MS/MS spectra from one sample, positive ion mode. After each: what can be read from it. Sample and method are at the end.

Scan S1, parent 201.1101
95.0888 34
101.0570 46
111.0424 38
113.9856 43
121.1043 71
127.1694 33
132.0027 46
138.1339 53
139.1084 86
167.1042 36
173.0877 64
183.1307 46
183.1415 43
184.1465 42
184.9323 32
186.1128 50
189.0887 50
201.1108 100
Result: Tentative composition C10H17O4+. A better scan would help confirm this. Much of the strong signal is not assigned to this ion. tR 3.7 min.

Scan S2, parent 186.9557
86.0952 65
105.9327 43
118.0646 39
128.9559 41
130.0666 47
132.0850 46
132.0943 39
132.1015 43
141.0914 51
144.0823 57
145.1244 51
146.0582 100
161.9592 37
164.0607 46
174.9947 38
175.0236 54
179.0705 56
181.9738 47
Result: No confident match or formula. tR 0.8 min.

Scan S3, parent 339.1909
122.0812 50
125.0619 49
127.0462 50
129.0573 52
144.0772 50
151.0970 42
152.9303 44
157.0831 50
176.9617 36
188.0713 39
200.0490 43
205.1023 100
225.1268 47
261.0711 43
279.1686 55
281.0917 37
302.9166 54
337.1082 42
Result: Precursor loses C2H4O2 to 279.1686. Fragments with one fitting formula: 122.0812 C4H12NO3+. tR 1.2 min.

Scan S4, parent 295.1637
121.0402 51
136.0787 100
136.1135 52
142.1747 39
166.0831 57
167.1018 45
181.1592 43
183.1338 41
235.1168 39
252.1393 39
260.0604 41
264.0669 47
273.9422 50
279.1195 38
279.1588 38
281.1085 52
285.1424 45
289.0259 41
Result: Tentative composition C15H23N2O4+. This spectrum alone may not be enough to confirm it. Much of the strong signal is not assigned to this ion. tR 1.9 min.

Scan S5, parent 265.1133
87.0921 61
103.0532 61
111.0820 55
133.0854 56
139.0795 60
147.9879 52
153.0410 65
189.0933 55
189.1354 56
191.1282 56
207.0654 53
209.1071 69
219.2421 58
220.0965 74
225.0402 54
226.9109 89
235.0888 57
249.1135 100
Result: Fragments with one fitting formula: 87.0921 C4H11N2+. tR 2.7 min.

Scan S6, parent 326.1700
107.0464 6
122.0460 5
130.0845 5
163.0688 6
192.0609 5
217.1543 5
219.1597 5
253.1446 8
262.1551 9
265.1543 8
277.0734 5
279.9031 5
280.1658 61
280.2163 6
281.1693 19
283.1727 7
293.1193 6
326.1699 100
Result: Precursor loses CH2O2 to 280.1658, CH2O2 + H2O to 262.1551. tR 2.5 min.

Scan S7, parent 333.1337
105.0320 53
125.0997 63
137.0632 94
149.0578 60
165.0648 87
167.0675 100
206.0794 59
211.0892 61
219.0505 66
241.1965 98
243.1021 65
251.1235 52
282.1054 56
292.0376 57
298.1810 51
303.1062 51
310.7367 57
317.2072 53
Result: Tentative composition C18H21O6+. This spectrum alone may not be enough to confirm it. Much of the strong signal is not assigned to this ion. tR 3.7 min.

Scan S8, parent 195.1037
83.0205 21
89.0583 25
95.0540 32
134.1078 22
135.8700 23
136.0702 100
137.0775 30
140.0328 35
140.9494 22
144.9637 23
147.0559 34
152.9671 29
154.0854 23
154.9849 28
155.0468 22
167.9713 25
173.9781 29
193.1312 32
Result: Fragments with one fitting formula: 89.0583 C4H9O2+. Possible markers: 89.0583 (polyethylene glycol unit). tR 1.6 min.

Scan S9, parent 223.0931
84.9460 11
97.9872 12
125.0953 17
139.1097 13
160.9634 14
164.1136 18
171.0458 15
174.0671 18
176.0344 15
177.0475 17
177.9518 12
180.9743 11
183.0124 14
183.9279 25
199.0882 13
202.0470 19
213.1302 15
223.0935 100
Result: Tentative composition C10H16NaO4+. This ion alone may not settle the call. Much of the strong signal is not assigned to this ion. tR 2.3 min.

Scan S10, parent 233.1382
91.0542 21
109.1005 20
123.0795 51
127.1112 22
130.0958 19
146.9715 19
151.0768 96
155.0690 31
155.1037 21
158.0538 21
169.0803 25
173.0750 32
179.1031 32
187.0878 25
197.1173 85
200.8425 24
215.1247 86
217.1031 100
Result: Tentative composition C11H21O5+. A better scan would help confirm this. Much of the strong signal is not assigned to this ion. tR 3.3 min.

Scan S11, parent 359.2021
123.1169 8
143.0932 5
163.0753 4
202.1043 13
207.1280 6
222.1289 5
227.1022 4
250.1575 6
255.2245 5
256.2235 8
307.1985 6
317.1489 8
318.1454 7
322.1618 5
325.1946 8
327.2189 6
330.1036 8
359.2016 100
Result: Tentative composition C16H32NaO7+. This ion alone may not settle the call. tR 3.6 min.

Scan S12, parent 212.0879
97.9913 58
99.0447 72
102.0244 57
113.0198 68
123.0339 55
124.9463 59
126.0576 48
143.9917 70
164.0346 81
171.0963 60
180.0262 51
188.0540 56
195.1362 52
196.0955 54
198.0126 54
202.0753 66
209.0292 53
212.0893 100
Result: Tentative composition C8H15NNaO4+. This ion alone may not settle the call. Much of the strong signal is not assigned to this ion. tR 2.3 min.

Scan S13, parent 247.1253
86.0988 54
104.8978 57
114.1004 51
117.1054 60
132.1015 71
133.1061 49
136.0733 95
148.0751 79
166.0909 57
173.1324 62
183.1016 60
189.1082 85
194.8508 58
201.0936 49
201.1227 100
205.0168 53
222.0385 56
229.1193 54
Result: Fragments with one fitting formula: 173.1324 C13H17+. tR 0.9 min.

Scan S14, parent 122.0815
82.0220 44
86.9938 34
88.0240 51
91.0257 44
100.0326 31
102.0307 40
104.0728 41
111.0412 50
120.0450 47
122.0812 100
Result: Tentative composition C4H12NO3+. A better scan would help confirm this. tR 1.1 min.

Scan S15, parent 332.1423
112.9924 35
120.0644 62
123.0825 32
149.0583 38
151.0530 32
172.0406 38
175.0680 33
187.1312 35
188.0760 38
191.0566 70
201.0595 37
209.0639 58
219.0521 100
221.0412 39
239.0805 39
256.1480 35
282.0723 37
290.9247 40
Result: Fragments with one fitting formula: 120.0644 C4H10NO3+. tR 1.0 min.

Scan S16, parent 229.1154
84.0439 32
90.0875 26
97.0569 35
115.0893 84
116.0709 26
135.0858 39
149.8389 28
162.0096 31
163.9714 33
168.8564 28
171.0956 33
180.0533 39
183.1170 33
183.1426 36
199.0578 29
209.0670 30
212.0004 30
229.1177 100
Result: Fragments with one fitting formula: 116.0709 C5H10NO2+. tR 1.3 min.

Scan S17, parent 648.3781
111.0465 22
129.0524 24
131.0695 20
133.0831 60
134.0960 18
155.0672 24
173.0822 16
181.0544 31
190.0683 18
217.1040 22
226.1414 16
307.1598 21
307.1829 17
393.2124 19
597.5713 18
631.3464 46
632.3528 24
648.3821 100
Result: Tentative composition C28H58NO15+. This spectrum alone may not be enough to confirm it. tR 3.1 min.

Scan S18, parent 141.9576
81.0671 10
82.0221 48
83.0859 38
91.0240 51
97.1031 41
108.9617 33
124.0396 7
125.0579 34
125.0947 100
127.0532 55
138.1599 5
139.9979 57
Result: No annotation. tR 0.8 min.

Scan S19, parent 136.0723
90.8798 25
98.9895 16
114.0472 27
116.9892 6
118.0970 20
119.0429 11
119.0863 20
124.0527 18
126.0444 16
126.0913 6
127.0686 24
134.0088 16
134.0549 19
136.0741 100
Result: No confident match or formula. tR 1.0 min.

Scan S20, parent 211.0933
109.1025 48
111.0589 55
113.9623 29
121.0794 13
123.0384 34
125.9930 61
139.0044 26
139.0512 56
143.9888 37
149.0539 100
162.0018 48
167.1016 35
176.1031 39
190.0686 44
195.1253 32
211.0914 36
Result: Tentative composition C9H16NaO4+. This ion alone may not settle the call. Much of the strong signal is not assigned to this ion. tR 0.9 min.

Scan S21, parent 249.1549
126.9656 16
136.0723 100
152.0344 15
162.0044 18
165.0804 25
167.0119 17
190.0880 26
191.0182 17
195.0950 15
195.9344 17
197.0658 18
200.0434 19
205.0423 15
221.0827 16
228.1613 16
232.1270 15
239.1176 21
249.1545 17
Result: Tentative composition C12H22N2NaO2+. This ion alone may not settle the call. Much of the strong signal is not assigned to this ion. tR 1.5 min.

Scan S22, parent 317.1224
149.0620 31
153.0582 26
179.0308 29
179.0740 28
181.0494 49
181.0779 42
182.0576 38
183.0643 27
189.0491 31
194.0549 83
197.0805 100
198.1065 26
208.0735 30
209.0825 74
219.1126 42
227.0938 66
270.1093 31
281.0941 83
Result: Not annotated. tR 2.6 min.

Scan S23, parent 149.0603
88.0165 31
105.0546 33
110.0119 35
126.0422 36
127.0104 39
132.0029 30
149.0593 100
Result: Tentative composition C9H9O2+. A better scan would help confirm this. Much of the strong signal is not assigned to this ion. tR 1.7 min.

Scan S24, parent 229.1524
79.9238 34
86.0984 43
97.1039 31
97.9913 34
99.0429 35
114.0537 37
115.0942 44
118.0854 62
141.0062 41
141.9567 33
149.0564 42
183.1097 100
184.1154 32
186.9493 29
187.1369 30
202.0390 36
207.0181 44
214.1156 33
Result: Precursor loses C2H6O to 183.1097. Fragments with one fitting formula: 118.0854 C5H12NO2+. tR 1.3 min.

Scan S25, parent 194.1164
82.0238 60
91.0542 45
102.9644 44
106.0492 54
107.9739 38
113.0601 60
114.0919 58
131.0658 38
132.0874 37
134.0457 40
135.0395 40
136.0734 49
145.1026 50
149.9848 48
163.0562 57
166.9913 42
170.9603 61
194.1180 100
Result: Tentative composition C11H16NO2+. A better scan would help confirm this. Much of the strong signal is not assigned to this ion. tR 1.4 min.

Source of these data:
Organism or sample type: Homo sapiens
Mass spectrometer: maXis
Extract: ethanol-water (1:1)
Clinical group: healthy
Method: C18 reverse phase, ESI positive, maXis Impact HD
Material: skin swab, middle finger
Study: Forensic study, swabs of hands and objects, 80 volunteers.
Keywords: Forensic, Objects, Human habitat, Hands, Skin, Swab
